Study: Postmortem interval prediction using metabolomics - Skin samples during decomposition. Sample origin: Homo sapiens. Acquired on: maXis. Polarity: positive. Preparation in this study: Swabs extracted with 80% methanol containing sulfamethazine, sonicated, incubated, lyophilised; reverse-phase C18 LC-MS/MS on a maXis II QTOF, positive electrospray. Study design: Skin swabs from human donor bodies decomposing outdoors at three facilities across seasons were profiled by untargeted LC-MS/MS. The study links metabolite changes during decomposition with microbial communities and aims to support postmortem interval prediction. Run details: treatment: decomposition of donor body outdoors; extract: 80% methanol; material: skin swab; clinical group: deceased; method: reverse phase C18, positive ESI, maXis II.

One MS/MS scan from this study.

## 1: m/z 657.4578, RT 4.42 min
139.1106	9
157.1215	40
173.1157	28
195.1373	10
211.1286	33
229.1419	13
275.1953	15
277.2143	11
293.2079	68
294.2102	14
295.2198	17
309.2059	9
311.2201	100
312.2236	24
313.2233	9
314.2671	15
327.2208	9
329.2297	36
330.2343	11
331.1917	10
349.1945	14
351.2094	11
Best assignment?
Tentative composition C36H65O10+. Another ion of the same compound would help confirm this.
